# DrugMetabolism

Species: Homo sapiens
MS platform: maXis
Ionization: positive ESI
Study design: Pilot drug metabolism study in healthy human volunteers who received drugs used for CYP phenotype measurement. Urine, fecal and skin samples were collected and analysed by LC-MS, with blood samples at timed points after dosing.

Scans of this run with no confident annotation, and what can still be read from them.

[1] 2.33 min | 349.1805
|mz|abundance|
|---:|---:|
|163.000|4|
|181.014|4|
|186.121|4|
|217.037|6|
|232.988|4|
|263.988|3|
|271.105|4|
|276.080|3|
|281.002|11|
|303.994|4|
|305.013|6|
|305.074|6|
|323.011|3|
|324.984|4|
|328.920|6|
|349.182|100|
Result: Ion formula probably C14H30NaO8+. Another ion of the same compound would help confirm this.

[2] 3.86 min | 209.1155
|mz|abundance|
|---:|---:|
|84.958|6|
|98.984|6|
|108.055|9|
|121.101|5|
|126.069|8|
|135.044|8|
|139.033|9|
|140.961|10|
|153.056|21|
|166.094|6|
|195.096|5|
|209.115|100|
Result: Composition C12H17O3+; not identified further. A better scan would help confirm this.

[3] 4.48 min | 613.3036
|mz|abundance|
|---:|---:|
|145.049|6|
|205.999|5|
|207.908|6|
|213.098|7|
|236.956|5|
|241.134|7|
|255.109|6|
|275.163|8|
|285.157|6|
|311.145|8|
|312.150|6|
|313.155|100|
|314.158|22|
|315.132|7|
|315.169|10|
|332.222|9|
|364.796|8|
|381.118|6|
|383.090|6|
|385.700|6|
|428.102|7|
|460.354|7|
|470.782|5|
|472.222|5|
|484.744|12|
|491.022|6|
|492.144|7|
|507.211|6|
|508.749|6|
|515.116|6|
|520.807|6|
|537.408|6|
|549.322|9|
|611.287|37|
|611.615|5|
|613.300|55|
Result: Likely formula C35H40N4O6 ([M+H]+, ion C35H41N4O6+). A better scan would help confirm this.
Fragment ions: 213.098 = C8H13N4O3+; 241.134 = C15H17N2O+; 275.163 = C17H23O3+; 312.150 = C21H18N3+; 315.132 = C17H19N2O4+; 315.169 = C18H23N2O3+; 332.222 = C20H30NO3+; 383.090 = C24H15O5+; 507.211 = C33H31O5+; 613.300 = C35H41N4O6+ precursor
Ranked candidates for C35H40N4O6 [M+H]+: C=CC1=C(C)C(=Cc2[nH]c(Cc3[nH]c(C=C4NC(=O)C(C)=C4C=C)c(C)c3CCC(=O)OC)c(CCC(=O)OC)c2C)NC1=O (28%); not listed (72%)

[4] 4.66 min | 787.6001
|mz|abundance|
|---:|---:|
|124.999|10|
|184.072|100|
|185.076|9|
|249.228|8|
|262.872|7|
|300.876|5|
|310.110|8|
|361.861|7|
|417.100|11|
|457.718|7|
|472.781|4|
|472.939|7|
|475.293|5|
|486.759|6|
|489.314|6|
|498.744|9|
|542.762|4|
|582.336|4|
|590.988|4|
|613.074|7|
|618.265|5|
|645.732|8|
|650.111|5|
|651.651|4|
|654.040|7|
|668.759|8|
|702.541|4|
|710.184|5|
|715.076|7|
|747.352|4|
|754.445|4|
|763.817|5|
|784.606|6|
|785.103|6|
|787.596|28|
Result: Ion formula probably C43H84N2O8P+.
Fragment ions: 184.072 = C5H15NO4P+; 475.293 = C23H44N2O6P+; 702.541 = C39H77NO7P+; 787.596 = C43H84N2O8P+ precursor

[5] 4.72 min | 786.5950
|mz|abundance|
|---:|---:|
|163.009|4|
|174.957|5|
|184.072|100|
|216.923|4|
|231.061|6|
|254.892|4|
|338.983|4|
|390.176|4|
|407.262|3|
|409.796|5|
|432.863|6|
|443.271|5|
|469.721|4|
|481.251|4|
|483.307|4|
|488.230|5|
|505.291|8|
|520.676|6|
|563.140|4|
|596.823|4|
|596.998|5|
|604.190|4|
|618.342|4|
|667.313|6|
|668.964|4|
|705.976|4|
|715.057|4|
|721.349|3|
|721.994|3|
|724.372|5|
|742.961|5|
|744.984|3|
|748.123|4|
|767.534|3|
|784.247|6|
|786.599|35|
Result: Ion formula probably C44H85NO8P+.
Fragment ions: 184.072 = C5H15NO4P+; 231.061 = C6H16O7P+; 443.271 = C20H44O8P+; 505.291 = C25H46O8P+; 786.599 = C44H85NO8P+ precursor

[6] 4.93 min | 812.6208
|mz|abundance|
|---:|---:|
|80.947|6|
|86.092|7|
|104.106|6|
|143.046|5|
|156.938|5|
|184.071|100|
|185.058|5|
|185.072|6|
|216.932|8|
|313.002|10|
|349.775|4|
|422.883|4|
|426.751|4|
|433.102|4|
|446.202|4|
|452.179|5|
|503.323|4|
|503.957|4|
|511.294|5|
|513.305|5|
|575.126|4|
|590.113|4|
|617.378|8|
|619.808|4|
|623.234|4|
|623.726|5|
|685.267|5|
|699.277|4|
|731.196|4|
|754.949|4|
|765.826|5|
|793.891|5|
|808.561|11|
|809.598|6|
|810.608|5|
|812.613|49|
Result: Likely formula C46H86NO8P ([M+H]+, ion C46H87NO8P+).
Fragment ions: 104.106 = C5H14NO+; 143.046 = C3H12O4P+; 184.071 = C5H15NO4P+

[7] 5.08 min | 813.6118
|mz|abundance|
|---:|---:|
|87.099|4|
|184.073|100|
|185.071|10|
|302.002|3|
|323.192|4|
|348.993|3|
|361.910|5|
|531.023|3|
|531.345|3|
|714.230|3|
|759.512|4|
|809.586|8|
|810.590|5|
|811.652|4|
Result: Ion formula probably C45H86N2O8P+.
Fragment ions: 184.073 = C5H15NO4P+

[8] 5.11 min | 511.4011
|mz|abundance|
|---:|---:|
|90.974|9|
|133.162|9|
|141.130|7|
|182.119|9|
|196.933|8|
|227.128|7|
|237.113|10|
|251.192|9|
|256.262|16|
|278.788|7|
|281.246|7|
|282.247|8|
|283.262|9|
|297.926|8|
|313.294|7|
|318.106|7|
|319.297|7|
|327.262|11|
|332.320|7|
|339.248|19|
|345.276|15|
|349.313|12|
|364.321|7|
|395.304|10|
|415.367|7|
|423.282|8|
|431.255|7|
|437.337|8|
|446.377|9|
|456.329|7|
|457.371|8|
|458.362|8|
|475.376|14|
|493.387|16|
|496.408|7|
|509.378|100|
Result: Losses from the precursor: H2O to 493.387, 2 H2O to 475.376.

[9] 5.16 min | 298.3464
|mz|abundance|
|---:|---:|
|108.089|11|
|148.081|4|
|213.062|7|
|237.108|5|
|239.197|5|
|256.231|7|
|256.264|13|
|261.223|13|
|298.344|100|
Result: Ion formula probably C20H44N+.

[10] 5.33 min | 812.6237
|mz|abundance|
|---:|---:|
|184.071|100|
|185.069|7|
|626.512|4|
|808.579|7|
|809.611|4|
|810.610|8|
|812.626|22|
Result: A weak lead: PC 38:3, C46H86NO8P, [M+H]+. A better scan would help confirm this.
Fragment ions: 184.071 = C5H15NO4P+; 626.512 = C33H73NO7P+

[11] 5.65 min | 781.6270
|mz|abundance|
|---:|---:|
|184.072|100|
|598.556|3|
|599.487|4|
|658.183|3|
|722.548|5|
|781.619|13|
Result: Ion formula probably C43H87N2NaO6P+. Another ion of the same compound would help confirm this.
Fragment ions: 722.548 = C40H78NNaO6P+

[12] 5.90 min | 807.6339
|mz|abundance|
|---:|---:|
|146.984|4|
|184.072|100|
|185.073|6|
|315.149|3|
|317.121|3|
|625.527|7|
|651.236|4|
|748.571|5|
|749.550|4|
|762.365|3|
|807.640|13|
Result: Likely formula C47H87N2O6P ([M+H]+, ion C47H88N2O6P+). Likely class: Sphingolipids.
Fragment ions: 146.984 = C4H4O4P+; 184.072 = C5H15NO4P+; 807.640 = C47H88N2O6P+ precursor

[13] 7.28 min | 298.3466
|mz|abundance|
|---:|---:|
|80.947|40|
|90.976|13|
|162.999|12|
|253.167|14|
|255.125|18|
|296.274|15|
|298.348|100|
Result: Ion formula probably C20H44N+.

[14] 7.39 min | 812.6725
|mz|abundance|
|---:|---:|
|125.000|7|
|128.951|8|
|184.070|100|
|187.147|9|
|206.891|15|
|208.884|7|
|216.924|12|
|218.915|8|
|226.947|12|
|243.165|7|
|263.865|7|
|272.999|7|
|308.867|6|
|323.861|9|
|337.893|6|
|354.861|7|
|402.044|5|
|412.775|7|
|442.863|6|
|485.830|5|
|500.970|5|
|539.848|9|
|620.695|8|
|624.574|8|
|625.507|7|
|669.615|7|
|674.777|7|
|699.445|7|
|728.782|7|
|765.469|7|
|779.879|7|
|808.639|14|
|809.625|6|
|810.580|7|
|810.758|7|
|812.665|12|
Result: Ion formula probably C47H92N2O6P+. The selected precursor is its M+1 isotope peak.

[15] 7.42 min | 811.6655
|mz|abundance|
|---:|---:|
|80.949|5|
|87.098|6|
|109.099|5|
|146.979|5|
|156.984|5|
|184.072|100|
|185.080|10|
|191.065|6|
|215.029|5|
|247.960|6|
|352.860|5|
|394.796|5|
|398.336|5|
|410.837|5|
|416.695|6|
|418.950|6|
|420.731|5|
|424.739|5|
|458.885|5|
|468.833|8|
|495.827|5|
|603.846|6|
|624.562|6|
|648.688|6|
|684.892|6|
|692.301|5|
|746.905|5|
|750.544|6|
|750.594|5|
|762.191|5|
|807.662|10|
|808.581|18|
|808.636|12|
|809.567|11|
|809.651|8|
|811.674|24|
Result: Likely formula C47H91N2O6P ([M+H]+, ion C47H92N2O6P+). Likely class: Sphingolipids.
Fragment ions: 184.072 = C5H15NO4P+; 811.674 = C47H92N2O6P+ precursor

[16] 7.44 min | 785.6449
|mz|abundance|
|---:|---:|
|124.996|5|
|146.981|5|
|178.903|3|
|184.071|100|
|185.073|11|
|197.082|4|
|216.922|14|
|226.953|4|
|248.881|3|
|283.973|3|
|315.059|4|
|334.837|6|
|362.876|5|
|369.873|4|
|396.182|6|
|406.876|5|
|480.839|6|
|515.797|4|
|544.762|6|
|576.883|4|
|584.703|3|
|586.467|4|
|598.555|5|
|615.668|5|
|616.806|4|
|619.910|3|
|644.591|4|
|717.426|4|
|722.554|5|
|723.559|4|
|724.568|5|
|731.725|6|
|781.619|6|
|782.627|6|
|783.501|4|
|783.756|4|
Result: Probably SM 40:2;O2, C45H89N2O6P, as [M+H]+.
Fragment ions: 124.996 = C4HN2O3+; 184.071 = C5H15NO4P+
